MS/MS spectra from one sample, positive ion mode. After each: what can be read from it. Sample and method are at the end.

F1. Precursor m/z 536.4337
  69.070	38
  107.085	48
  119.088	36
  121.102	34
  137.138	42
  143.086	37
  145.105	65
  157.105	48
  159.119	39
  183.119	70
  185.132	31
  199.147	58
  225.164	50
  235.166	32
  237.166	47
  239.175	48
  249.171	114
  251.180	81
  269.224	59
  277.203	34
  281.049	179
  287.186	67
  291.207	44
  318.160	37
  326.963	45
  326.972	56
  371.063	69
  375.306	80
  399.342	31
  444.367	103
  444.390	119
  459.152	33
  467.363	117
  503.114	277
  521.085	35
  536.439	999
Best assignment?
Low-mass fragments fit 143.086 C11H11+, 121.102 C9H13+, 69.070 C5H9+. No confident formula. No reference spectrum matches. Retention time: 570 s.

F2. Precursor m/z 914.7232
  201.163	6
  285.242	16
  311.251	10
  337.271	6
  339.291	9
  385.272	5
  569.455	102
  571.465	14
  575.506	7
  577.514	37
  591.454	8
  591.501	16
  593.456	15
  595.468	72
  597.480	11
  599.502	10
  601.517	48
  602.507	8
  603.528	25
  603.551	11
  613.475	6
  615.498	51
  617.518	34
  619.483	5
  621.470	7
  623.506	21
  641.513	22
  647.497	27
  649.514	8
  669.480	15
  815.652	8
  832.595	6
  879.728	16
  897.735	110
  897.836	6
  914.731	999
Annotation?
Composition C59H96NO6+; not identified further. Retention time: 577 s.
Peak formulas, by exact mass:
- 201.163: C15H21+
- 285.242: C17H33O3+
- 339.291: C21H39O3+
- 385.272: C25H37O3+
- 569.455: C37H61O4+
- 575.506: C37H67O4+
- 591.501: C37H67O5+
- 593.456: C39H61O4+
- 599.502: C39H67O4+
- 601.517: C39H69O4+
- 603.551: C43H71O+
- 615.498: C39H67O5+
- 623.506: C41H67O4+
- 641.513: C41H69O5+
- 669.480: C44H63NO4+•
- 815.652: C54H87O5+
- 914.731: C59H96NO6+ (precursor)

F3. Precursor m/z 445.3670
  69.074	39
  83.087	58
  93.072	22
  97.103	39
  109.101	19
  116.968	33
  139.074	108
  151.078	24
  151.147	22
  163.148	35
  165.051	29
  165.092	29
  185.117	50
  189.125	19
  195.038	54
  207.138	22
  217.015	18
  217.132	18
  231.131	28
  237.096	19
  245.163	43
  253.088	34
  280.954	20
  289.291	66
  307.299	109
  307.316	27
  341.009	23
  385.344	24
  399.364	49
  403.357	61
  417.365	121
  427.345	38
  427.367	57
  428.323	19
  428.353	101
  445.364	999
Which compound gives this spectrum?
Mass differences fit C2H2O to 403.357, CH2O2 to 399.364. Low-mass fragments fit 163.148 C12H19+, 109.101 C8H13+. No confident formula. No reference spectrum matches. Retention time: 581 s.

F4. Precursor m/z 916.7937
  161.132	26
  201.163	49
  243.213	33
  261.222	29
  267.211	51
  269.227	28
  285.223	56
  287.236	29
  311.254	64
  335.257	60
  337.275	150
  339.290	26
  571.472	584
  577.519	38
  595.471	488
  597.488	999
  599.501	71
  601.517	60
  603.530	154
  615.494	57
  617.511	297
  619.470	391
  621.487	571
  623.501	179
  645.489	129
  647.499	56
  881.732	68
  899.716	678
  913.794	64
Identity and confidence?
Tentative composition C57H106NO7+. Retention time: 582 s.

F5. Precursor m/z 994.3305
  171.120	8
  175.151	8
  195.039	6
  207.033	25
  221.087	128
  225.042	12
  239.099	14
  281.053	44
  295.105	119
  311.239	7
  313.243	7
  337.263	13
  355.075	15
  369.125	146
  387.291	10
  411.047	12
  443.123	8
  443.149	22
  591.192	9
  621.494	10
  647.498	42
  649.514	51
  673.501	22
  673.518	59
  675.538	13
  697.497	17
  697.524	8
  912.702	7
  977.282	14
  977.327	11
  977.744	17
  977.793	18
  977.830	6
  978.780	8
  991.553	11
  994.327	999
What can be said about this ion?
Reads as siloxane background ion. A better scan would help confirm this. Retention time: 597 s.

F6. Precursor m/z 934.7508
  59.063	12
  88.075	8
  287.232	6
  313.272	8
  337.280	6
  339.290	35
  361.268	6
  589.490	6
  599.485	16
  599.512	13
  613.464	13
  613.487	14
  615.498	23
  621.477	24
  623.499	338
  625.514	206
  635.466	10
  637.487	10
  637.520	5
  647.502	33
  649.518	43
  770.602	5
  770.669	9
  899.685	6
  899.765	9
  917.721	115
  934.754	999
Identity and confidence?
Tentative composition C59H100NO7+. Retention time: 577 s.

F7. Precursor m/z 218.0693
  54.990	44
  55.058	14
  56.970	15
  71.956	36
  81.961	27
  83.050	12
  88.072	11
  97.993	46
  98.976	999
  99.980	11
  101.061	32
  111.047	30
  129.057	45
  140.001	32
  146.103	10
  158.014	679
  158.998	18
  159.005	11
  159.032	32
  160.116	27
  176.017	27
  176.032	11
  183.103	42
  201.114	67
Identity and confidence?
Reads as calcium adduct ion (CaC7H16NO4+). Retention time: 583 s.

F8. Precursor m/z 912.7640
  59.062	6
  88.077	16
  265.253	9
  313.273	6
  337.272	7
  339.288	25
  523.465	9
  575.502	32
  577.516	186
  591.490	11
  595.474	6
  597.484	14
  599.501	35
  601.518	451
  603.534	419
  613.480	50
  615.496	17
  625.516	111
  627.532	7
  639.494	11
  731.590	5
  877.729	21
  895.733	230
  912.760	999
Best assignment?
Tentative composition C57H102NO7+. Retention time: 594 s.
Peak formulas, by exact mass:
- 339.288: C21H39O3+
- 575.502: C37H67O4+
- 599.501: C39H67O4+
- 601.518: C39H69O4+
- 603.534: C39H71O4+
- 613.480: C39H65O5+
- 877.729: C57H97O6+
- 912.760: C57H102NO7+ (precursor)

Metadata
Organism or sample type: Homo sapiens
Material: fasted plasma
Clinical group: bipolar disorder (type I)
Method: positive mode QTOF
Study: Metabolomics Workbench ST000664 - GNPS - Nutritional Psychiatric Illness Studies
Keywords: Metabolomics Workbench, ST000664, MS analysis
